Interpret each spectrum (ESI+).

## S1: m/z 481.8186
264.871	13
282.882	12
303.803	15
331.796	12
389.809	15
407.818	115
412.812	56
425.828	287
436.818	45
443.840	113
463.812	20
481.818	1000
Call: Likely inorganic or metal-containing ion. Retention 1004 s.

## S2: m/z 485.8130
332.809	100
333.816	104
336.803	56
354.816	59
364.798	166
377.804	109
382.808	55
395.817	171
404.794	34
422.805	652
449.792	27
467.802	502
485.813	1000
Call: Likely inorganic or metal-containing ion. Retention 1009 s.

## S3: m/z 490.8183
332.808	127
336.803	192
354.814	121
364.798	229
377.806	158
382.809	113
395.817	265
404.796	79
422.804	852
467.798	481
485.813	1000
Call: Likely inorganic or metal-containing ion. Retention 1011 s.

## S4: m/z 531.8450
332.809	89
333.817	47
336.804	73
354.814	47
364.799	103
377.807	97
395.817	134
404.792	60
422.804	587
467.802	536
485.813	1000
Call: Likely inorganic or metal-containing ion. Retention 1015 s.

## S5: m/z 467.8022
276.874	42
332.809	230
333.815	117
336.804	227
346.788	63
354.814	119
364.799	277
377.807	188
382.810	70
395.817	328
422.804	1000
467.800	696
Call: Likely inorganic or metal-containing ion. Retention 1027 s.

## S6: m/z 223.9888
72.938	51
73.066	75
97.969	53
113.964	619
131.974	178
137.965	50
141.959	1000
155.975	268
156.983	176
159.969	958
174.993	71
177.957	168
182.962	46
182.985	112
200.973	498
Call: Likely inorganic or metal-containing ion. Retention 1036 s.

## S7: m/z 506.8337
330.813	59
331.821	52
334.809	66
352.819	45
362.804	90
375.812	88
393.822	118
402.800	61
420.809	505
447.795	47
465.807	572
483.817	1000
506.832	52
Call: Likely inorganic or metal-containing ion. Retention 1047 s.

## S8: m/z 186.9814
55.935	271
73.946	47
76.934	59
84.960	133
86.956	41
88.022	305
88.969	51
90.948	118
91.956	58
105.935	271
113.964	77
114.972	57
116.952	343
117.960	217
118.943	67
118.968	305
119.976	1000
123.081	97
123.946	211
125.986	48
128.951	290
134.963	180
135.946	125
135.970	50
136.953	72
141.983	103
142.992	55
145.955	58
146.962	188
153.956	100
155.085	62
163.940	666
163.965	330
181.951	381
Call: Likely inorganic or metal-containing ion. Retention 1047 s.

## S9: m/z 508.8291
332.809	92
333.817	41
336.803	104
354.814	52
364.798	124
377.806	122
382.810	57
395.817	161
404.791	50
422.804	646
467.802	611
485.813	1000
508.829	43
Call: Likely inorganic or metal-containing ion. Retention 1047 s.

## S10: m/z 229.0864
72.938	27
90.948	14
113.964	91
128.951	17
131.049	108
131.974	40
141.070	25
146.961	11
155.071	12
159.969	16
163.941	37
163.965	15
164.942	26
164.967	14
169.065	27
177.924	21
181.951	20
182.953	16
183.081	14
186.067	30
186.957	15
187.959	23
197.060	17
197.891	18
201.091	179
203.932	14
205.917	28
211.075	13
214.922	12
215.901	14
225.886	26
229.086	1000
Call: [M+H]+ of C14H12O3; best candidate, uncertain: Desmethoxyyangonin, COc1cc(C=Cc2ccccc2)oc(=O)c1. Retention 1050 s.
Peak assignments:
- 229.086 precursor
- 211.075 C14H11O2+ loss of H2O
- 201.091 C13H13O2+ loss of CO
- 197.060 C13H9O2+ loss of CH4O
- 186.067 C12H10O2+•
- 183.081 C13H11O+ loss of CH2O2
- 169.065 C12H9O+ loss of C2H4O2
- 141.070 C11H9+ loss of C3H4O3
- 131.049 C9H7O+ loss of C5H6O2
Candidates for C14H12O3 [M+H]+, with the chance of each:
- Desmethoxyyangonin, COc1cc(C=Cc2ccccc2)oc(=O)c1 0.59
- 4-(3-hydroxy-5-methoxyphenyl)benzaldehyde, COc1cc(O)cc(-c2ccc(C=O)cc2)c1 0.03
- none of these 0.38

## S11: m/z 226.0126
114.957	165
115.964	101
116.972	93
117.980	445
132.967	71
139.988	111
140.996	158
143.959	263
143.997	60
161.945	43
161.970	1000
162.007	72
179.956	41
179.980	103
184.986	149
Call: Likely inorganic or metal-containing ion. Retention 1051 s.

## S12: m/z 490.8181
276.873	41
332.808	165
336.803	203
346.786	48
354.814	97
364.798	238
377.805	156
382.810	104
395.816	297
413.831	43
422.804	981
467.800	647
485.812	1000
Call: Likely inorganic or metal-containing ion. Retention 1052 s.

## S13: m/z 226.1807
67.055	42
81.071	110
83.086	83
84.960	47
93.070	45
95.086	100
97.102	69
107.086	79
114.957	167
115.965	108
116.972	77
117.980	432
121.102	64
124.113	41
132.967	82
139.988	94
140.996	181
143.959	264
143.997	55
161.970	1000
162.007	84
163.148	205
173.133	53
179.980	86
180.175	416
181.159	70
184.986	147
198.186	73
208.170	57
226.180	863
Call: Composition C13H24NO2+; not identified further. This scan alone may not settle the call. Much of the strong signal is not assigned to this ion. Retention 1062 s.

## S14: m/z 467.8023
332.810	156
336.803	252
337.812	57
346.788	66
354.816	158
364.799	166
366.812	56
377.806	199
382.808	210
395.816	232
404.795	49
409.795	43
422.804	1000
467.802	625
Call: Likely inorganic or metal-containing ion. Retention 1062 s.

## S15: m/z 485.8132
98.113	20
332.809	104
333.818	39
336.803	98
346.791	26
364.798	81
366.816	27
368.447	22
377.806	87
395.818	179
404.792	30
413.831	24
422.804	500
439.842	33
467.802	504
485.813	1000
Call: Likely inorganic or metal-containing ion. Retention 1070 s.

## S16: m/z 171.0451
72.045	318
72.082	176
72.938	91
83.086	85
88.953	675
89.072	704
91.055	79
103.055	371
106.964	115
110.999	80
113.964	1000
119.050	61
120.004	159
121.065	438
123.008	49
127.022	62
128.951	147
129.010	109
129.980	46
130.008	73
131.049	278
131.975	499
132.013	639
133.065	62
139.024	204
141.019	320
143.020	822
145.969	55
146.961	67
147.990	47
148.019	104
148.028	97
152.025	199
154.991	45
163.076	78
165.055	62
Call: By mass alone: 121.065 C8H9O+, 91.055 C7H7+, 89.072 C3H9N2O+. Retention 1080 s.

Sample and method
Organism or sample type: Piper betle
Instrument: Q Exactive
Material: stem
Data set: Chemotyping of leaf and stem of 5 species of the genus Piper
Tags: piper
